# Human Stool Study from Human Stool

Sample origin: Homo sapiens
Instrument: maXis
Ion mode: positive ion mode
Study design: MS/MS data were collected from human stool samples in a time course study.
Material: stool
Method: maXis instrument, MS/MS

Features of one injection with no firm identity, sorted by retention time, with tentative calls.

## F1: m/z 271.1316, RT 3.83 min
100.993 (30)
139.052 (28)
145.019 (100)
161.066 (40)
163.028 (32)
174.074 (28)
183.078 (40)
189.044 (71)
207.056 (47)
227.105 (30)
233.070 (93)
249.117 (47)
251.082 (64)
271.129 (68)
Probably not a sample metabolite as such: calcium adduct ion, CaC9H24N2O3Na+.

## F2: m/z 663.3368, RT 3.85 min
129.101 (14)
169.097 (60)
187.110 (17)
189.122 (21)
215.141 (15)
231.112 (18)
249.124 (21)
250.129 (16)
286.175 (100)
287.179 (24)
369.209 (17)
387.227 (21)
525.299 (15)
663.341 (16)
Likely formula C31H46N6O10 ([M+H]+, ion C31H47N6O10+). A better scan would help confirm this.
Chance of each structure for C31H46N6O10 [M+H]+: CC(NC(=O)C1CCCN1C(=O)C(NC(=O)C(Cc1ccccc1)NC(=O)C(N)CCC(=O)O)C(C)O)C(=O)NC(C(=O)O)C(C)C (in silico) 0.13; none of these 0.87
Assigned peaks: m/z 663.341 C31H47N6O10+ precursor; m/z 387.227 C22H31N2O4+; m/z 286.175 C13H24N3O4+; m/z 249.124 C13H17N2O3+; m/z 231.112 C13H15N2O2+; m/z 189.122 C8H17N2O3+; m/z 169.097 C8H13N2O2+; m/z 129.101 C6H13N2O+

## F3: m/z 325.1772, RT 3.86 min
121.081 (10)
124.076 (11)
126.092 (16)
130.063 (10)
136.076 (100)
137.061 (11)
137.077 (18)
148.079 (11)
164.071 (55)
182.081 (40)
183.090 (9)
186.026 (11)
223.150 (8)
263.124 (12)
Fragments with one fitting formula: 136.076 C8H10NO+. Possible markers: 136.076 (tyrosine immonium).

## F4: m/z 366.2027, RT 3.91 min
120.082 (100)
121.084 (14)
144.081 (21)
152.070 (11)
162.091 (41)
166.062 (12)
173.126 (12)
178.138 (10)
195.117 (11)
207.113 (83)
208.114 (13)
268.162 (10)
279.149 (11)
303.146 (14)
Best ion formula, uncertain: C18H28N3O5+. A better scan would help confirm this.
Chance of each structure for C18H27N3O5 [M+H]+: Ser-Leu-Phe, CC(C)CC(NC(=O)C(N)CO)C(=O)NC(Cc1ccccc1)C(=O)O 0.06; Thr-Val-Phe, CC(C)C(NC(=O)C(N)C(C)O)C(=O)NC(Cc1ccccc1)C(=O)O 0.04; Leu-Ser-Phe, CC(C)CC(N)C(=O)NC(CO)C(=O)NC(Cc1ccccc1)C(=O)O 0.04; Ser-Ile-Phe, CCC(C)C(NC(=O)C(N)CO)C(=O)NC(Cc1ccccc1)C(=O)O 0.03; none of these 0.83
Assigned peaks: m/z 207.113 C11H15N2O2+; m/z 195.117 C15H15+; m/z 162.091 C10H12NO+; m/z 152.070 C8H10NO2+; m/z 144.081 C10H10N+; m/z 120.082 C8H10N+

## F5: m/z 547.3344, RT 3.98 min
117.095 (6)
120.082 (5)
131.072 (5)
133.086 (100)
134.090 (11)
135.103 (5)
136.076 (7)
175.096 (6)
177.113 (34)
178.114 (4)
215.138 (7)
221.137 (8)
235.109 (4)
Likely dodecaethylene glycol, OCCOCCOCCOCCOCCOCCOCCOCCOCCOCCOCCOCCO (C24H50O13, [M+H]+). Likely class: Organooxygen compounds.
Chance of each structure for C24H50O13 [M+H]+: dodecaethylene glycol, OCCOCCOCCOCCOCCOCCOCCOCCOCCOCCOCCOCCO 0.81; none of these 0.19
Assigned peaks: m/z 221.137 C10H21O5+; m/z 177.113 C8H17O4+; m/z 175.096 C8H15O4+; m/z 133.086 C6H13O3+

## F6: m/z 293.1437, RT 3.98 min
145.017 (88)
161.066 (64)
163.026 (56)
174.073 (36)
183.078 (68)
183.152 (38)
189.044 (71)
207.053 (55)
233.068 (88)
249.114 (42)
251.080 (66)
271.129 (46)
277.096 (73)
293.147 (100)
Probably not a sample metabolite as such: calcium adduct ion, CaC15H25O3+.

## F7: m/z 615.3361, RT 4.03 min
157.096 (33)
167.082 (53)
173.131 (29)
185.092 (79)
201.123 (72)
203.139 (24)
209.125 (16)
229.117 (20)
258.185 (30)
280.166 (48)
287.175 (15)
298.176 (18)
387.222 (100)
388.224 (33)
Best ion formula, uncertain: C27H47N6O10+.
Assigned peaks: m/z 298.176 C14H24N3O4+; m/z 287.175 C17H23N2O2+; m/z 280.166 C14H22N3O3+; m/z 258.185 C17H24NO+; m/z 229.117 C10H17N2O4+; m/z 209.125 C6H17N4O4+; m/z 203.139 C9H19N2O3+; m/z 201.123 C9H17N2O3+; m/z 185.092 C8H13N2O3+; m/z 173.131 C13H17+; m/z 167.082 C8H11N2O2+; m/z 157.096 C7H13N2O2+

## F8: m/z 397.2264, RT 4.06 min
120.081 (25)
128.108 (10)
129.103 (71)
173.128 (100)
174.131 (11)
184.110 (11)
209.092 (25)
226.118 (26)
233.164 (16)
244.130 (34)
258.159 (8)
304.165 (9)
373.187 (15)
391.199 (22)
Fragments with one fitting formula: 129.103 C6H13N2O+, 120.081 C8H10N+. Possible markers: 120.081 (phenylalanine immonium).

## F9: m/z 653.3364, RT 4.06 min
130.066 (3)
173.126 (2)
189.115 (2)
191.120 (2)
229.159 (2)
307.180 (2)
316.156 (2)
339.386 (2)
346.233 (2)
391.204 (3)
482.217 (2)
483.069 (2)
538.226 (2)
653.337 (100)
Best ion formula, uncertain: C28H54NaO15+. Another ion of the same compound would help confirm this.

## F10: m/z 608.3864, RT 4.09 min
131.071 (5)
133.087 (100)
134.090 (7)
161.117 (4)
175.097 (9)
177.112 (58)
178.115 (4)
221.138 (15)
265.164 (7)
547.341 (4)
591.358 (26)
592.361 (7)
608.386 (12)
Likely HO-PEG13-OH, OCCOCCOCCOCCOCCOCCOCCOCCOCCOCCOCCOCCOCCO (C26H54O14, [M+NH4]+). Likely class: Organooxygen compounds.
Chance of each structure for C26H54O14 [M+NH4]+: HO-PEG13-OH, OCCOCCOCCOCCOCCOCCOCCOCCOCCOCCOCCOCCOCCO 0.74; none of these 0.26
Assigned peaks: m/z 608.386 C26H58NO14+ precursor; m/z 591.358 C26H55O14+ (loss of NH3); m/z 265.164 C12H25O6+; m/z 221.138 C10H21O5+; m/z 177.112 C8H17O4+; m/z 175.097 C8H15O4+; m/z 161.117 C8H17O3+; m/z 133.087 C6H13O3+; m/z 131.071 C6H11O3+

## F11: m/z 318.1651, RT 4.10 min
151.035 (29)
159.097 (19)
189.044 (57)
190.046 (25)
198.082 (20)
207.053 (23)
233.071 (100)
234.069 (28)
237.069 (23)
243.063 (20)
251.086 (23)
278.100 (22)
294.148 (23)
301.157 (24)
Best ion formula, uncertain: C13H24N3O6+. This spectrum alone may not be enough to confirm it. Much of the strong signal is not assigned to this ion.

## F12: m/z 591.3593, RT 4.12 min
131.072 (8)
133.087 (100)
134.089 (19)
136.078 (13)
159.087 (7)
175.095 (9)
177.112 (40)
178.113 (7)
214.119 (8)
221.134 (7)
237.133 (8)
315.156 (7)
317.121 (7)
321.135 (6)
Best ion formula, uncertain: C26H55O14+.

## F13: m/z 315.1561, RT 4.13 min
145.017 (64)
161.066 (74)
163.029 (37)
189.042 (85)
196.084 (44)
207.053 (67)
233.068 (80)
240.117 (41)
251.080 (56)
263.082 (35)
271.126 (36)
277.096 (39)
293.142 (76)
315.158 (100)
No annotation.

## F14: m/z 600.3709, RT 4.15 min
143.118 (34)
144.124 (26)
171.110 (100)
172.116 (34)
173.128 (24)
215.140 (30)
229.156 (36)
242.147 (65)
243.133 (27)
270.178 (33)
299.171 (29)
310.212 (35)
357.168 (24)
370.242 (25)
Likely formula C27H49N7O8 ([M+H]+, ion C27H50N7O8+). A better scan would help confirm this.
Assigned peaks: m/z 357.168 C16H25N2O7+; m/z 310.212 C16H28N3O3+; m/z 270.178 C8H24N5O5+; m/z 243.133 C11H19N2O4+; m/z 242.147 C6H20N5O5+; m/z 229.156 C11H21N2O3+; m/z 215.140 C10H19N2O3+; m/z 173.128 C8H17N2O2+; m/z 144.124 C5H14N5+; m/z 143.118 C7H15N2O+

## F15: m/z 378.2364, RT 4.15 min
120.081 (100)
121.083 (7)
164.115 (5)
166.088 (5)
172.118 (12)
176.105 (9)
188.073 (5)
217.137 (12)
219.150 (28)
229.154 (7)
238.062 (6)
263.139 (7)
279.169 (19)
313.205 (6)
Best ion formula, uncertain: C20H32N3O4+.
Chance of each structure for C20H31N3O4 [M+H]+: Phe-Val-Ile, CCC(C)C(NC(=O)C(NC(=O)C(N)Cc1ccccc1)C(C)C)C(=O)O 0.10; Phe-Val-Leu, CC(C)CC(NC(=O)C(NC(=O)C(N)Cc1ccccc1)C(C)C)C(=O)O 0.06; Val-Phe-Ile, CCC(C)C(NC(=O)C(Cc1ccccc1)NC(=O)C(N)C(C)C)C(=O)O 0.06; Val-Phe-Leu, CC(C)CC(NC(=O)C(Cc1ccccc1)NC(=O)C(N)C(C)C)C(=O)O 0.03; none of these 0.75
Assigned peaks: m/z 279.169 C15H23N2O3+ (loss of C5H9NO); m/z 263.139 C14H19N2O3+; m/z 229.154 C11H21N2O3+; m/z 219.150 C13H19N2O+; m/z 176.105 C11H14NO+; m/z 120.081 C8H10N+

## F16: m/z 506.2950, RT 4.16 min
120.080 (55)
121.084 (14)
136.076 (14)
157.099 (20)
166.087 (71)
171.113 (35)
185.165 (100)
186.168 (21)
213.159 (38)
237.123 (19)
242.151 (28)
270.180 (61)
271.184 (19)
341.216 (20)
Likely formula C25H39N5O6 ([M+H]+, ion C25H40N5O6+). Likely class: Polypeptides.
Assigned peaks: m/z 341.216 C16H29N4O4+; m/z 270.180 C13H24N3O3+; m/z 242.151 C11H20N3O3+; m/z 237.123 C12H17N2O3+; m/z 213.159 C11H21N2O2+; m/z 185.165 C10H21N2O+; m/z 171.113 C8H15N2O2+; m/z 166.087 C9H12NO2+; m/z 136.076 C8H10NO+; m/z 120.080 C8H10N+

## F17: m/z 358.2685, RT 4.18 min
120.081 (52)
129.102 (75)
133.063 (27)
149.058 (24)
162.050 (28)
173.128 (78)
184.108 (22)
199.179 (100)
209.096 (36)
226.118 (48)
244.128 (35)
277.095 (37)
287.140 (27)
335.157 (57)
Best ion formula, uncertain: C18H36N3O4+. A better scan would help confirm this.
Chance of each structure for C18H35N3O4 [M+H]+: Leu-leu-leu, CC(C)CC(N)C(=O)NC(CC(C)C)C(=O)NC(CC(C)C)C(=O)O 0.14; Ile-Ile-Ile, CCC(C)C(N)C(=O)NC(C(=O)NC(C(=O)O)C(C)CC)C(C)CC 0.07; Leu-Ile-Ile, CCC(C)C(NC(=O)C(NC(=O)C(N)CC(C)C)C(C)CC)C(=O)O 0.05; Leu-Leu-Ile, CCC(C)C(NC(=O)C(CC(C)C)NC(=O)C(N)CC(C)C)C(=O)O 0.03; none of these 0.71
Assigned peaks: m/z 244.128 C10H18N3O4+; m/z 199.179 C11H23N2O+; m/z 184.108 C8H14N3O2+; m/z 173.128 C8H17N2O2+; m/z 162.050 C4H8N3O4+; m/z 129.102 C6H13N2O+; m/z 120.081 C8H10N+

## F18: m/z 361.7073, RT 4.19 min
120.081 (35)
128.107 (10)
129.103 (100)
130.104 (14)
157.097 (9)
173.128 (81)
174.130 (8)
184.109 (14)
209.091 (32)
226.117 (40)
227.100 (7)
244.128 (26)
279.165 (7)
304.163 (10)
Fragments with one fitting formula: 120.081 C8H10N+. Possible markers: 120.081 (phenylalanine immonium).

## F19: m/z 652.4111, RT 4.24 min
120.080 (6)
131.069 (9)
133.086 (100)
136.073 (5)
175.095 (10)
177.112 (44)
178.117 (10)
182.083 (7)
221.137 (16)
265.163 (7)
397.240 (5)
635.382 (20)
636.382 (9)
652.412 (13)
[M+NH4]+ of C28H58O15; best candidate, uncertain: HO-PEG14-OH, OCCOCCOCCOCCOCCOCCOCCOCCOCCOCCOCCOCCOCCOCCO. Likely class: Organooxygen compounds.
Chance of each structure for C28H58O15 [M+NH4]+: HO-PEG14-OH, OCCOCCOCCOCCOCCOCCOCCOCCOCCOCCOCCOCCOCCOCCO 0.50; none of these 0.50
Assigned peaks: m/z 652.412 C28H62NO15+ precursor; m/z 636.382 C27H58NO15+ (loss of CH4); m/z 635.382 C28H59O15+ (loss of NH3); m/z 265.163 C12H25O6+; m/z 221.137 C10H21O5+; m/z 177.112 C8H17O4+; m/z 133.086 C6H13O3+; m/z 131.069 C6H11O3+

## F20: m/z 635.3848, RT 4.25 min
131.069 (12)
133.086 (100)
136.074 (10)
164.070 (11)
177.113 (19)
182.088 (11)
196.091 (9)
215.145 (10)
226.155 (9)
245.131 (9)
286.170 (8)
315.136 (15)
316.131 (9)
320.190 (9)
Likely HO-PEG14-OH, OCCOCCOCCOCCOCCOCCOCCOCCOCCOCCOCCOCCOCCOCCO (C28H58O15, [M+H]+). Likely class: Organooxygen compounds.
Chance of each structure for C28H58O15 [M+H]+: HO-PEG14-OH, OCCOCCOCCOCCOCCOCCOCCOCCOCCOCCOCCOCCOCCOCCO 0.81; none of these 0.19
Assigned peaks: m/z 315.136 C22H19O2+; m/z 245.131 C19H17+; m/z 177.113 C8H17O4+; m/z 133.086 C6H13O3+; m/z 131.069 C6H11O3+

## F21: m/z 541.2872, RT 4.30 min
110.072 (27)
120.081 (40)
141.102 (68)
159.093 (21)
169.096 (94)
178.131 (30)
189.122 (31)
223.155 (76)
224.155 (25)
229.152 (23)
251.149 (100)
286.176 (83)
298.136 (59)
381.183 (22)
Fragments with one fitting formula: 120.081 C8H10N+. Possible markers: 120.081 (phenylalanine immonium).

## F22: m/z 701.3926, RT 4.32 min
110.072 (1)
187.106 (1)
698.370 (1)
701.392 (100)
The ion is C30H62NaO16+. Another ion of the same compound would help confirm this.

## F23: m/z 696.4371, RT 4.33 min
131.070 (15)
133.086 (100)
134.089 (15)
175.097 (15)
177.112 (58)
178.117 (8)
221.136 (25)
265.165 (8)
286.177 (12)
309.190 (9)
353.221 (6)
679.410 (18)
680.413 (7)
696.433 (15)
[M+NH4]+ of C30H62O16; best candidate, uncertain: HO-PEG15-OH, OCCOCCOCCOCCOCCOCCOCCOCCOCCOCCOCCOCCOCCOCCOCCO. Likely class: Organooxygen compounds.
Chance of each structure for C30H62O16 [M+NH4]+: HO-PEG15-OH, OCCOCCOCCOCCOCCOCCOCCOCCOCCOCCOCCOCCOCCOCCOCCO 0.66; none of these 0.34
Assigned peaks: m/z 696.433 C30H66NO16+ precursor; m/z 679.410 C30H63O16+ (loss of NH3); m/z 309.190 C14H29O7+; m/z 265.165 C12H25O6+; m/z 177.112 C8H17O4+; m/z 175.097 C8H15O4+; m/z 133.086 C6H13O3+; m/z 131.070 C6H11O3+

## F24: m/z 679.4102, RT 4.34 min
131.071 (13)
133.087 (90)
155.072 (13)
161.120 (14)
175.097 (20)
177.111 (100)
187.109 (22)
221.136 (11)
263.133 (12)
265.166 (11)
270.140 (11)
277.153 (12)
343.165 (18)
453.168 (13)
Likely HO-PEG15-OH, OCCOCCOCCOCCOCCOCCOCCOCCOCCOCCOCCOCCOCCOCCOCCO (C30H62O16, [M+H]+). Likely class: Organooxygen compounds.
Chance of each structure for C30H62O16 [M+H]+: HO-PEG15-OH, OCCOCCOCCOCCOCCOCCOCCOCCOCCOCCOCCOCCOCCOCCOCCO 0.85; none of these 0.15
Assigned peaks: m/z 265.166 C12H25O6+; m/z 177.111 C8H17O4+; m/z 175.097 C8H15O4+; m/z 133.087 C6H13O3+; m/z 131.071 C6H11O3+

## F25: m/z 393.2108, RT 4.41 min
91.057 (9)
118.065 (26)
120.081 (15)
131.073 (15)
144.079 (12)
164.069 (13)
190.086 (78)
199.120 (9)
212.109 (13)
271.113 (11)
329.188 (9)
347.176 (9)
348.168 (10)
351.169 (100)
Fragments with one fitting formula: 120.081 C8H10N+, 118.065 C8H8N+.

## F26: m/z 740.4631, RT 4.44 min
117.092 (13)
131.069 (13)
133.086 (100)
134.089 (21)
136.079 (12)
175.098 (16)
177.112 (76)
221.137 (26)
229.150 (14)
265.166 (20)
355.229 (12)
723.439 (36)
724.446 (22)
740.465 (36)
[M+NH4]+ of C32H66O17; a weak lead is HO-PEG16-OH, OCCOCCOCCOCCOCCOCCOCCOCCOCCOCCOCCOCCOCCOCCOCCOCCO or something close to it.
Chance of each structure for C32H66O17 [M+NH4]+: HO-PEG16-OH, OCCOCCOCCOCCOCCOCCOCCOCCOCCOCCOCCOCCOCCOCCOCCOCCO 0.45; CCOC(O)COCCOCCOCCOCCOCCOCCOCCOCCOCCOCCOCCOCCOCCOCCO 0.05; none of these 0.50
Assigned peaks: m/z 740.465 C32H70NO17+ precursor; m/z 723.439 C32H67O17+ (loss of NH3); m/z 265.166 C12H25O6+; m/z 221.137 C10H21O5+; m/z 177.112 C8H17O4+; m/z 175.098 C8H15O4+; m/z 133.086 C6H13O3+; m/z 131.069 C6H11O3+

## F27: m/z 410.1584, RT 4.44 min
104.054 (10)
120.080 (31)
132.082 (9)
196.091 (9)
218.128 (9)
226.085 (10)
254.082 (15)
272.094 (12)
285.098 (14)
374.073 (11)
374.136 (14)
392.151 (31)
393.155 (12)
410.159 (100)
Best ion formula, uncertain: C23H24NO6+.
Assigned peaks: m/z 410.159 C23H24NO6+ precursor; m/z 392.151 C23H22NO5+ (loss of H2O); m/z 374.136 C23H20NO4+ (loss of 2 H2O); m/z 254.082 C15H12NO3+; m/z 226.085 C14H12NO2+; m/z 120.080 C8H10N+

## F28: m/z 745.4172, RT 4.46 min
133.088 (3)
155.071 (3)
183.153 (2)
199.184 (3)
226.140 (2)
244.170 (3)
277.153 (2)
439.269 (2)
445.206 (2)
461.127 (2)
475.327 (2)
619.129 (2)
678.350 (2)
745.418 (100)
Best ion formula, uncertain: C32H66NaO17+. A better scan would help confirm this.

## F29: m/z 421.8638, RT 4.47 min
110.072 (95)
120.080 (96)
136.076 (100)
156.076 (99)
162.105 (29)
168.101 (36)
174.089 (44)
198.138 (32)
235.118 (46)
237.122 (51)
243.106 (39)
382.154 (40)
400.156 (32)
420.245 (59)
Fragments with one fitting formula: 136.076 C8H10NO+, 120.080 C8H10N+. Possible markers: 136.076 (tyrosine immonium), 120.080 (phenylalanine immonium).
